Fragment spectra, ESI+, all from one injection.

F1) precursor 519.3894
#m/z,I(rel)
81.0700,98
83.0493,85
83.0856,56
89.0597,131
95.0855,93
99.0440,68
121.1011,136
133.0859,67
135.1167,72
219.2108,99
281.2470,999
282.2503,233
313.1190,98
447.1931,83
Ion formula probably C28H55O8+. This ion alone may not settle the call. Estimated probability 0.78. RT = 433 s.
Peak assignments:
  81.0700 C6H9+
  83.0493 C5H7O+
  83.0856 C6H11+
  95.0855 C7H11+
  99.0440 C5H7O2+
  219.2108 C16H27+
  281.2470 C18H33O2+

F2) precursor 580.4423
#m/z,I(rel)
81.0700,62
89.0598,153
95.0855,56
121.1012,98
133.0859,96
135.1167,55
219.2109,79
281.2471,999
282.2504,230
C30H62NO9+; most likely C30H58O9 as [M+NH4]+. No structure assigned. Estimated probability 0.88. RT = 433 s.
Possible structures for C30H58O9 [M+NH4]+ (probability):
  CCCCCCC=CCCCCCCCC(=O)OCCOCCOCCOCCOCCOCCOCCO (in silico) (20%)
  none of these (80%)
Peak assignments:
  81.0700 C6H9+
  89.0598 C4H9O2+
  95.0855 C7H11+
  133.0859 C6H13O3+
  219.2109 C16H27+
  281.2471 C18H33O2+

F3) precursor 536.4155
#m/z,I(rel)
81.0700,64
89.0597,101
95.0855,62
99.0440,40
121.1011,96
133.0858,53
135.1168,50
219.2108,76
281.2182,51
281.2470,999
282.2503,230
C28H58NO8+; most likely C28H54O8 as [M+NH4]+. No structure assigned. Estimated probability 0.80. RT = 435 s.
Possible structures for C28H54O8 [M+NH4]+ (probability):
  CCCCCCC=CCCCCCCCC(=O)OCCOCCOCCOCCOCCOCCO (in silico) (20%)
  none of these (80%)
Peak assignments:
  81.0700 C6H9+
  95.0855 C7H11+
  99.0440 C5H7O2+
  219.2108 C16H27+
  281.2470 C18H33O2+

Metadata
The study covers: Homo sapiens, Propionibacterium acnes
Mass spectrometer: Q Exactive
Preparation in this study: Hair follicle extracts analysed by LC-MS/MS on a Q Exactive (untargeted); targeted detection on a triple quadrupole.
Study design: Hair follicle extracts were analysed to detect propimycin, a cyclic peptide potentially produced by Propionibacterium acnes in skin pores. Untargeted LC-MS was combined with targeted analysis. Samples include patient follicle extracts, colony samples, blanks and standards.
Data set: hair follicles propimycin detection
Keywords: skin, hair follicles, antibiotics, propimycin, cyclic peptide
MassIVE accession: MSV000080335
